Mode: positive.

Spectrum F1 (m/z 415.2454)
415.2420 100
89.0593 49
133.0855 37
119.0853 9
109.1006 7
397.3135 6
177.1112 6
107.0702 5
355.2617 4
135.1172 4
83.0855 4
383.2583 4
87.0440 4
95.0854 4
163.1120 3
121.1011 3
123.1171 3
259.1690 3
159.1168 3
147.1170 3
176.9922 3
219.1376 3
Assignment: Best ion formula, uncertain: C23H36NaO5+. This scan alone may not settle the call. tR 10.4 min.
Annotated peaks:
- 415.2420: C23H36NaO5+ precursor
- 259.1690: C17H23O2+
- 219.1376: C14H19O2+
- 163.1120: C11H15O+
- 159.1168: C12H15+
- 147.1170: C11H15+
- 135.1172: C10H15+
- 123.1171: C9H15+
- 121.1011: C9H13+
- 119.0853: C9H11+
- 109.1006: C8H13+
- 107.0702: C4H11O3+
- 95.0854: C7H11+
- 87.0440: C4H7O2+
- 83.0855: C6H11+

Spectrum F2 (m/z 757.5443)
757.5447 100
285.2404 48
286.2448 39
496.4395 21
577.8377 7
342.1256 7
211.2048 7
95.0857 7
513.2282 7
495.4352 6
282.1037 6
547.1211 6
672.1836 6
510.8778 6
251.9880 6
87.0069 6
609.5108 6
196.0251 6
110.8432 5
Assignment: Fragments with one fitting formula: 95.0857 C7H11+, 87.0069 C3H3O3+. tR 11.9 min.

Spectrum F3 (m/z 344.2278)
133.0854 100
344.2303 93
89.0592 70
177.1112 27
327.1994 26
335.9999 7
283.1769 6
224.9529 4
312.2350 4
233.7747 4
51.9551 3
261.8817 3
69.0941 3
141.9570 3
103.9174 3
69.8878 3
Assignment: Precursor loses NH3 to 327.1994. Fragments with one fitting formula: 133.0854 C6H13O3+, 89.0592 C4H9O2+. tR 11.2 min.

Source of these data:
Source given for the study: environmental samples
Instrument: LTQ Orbitrap Elite
Study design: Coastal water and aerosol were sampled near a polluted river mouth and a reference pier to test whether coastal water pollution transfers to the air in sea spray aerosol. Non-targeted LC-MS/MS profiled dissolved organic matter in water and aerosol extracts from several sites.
Extract: PPL solid-phase extraction
Material: seawater or river water
Method: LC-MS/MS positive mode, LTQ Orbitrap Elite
Setting: surf zone
Latitude and longitude as deposited: 32.87 N, 117.26 W
Title: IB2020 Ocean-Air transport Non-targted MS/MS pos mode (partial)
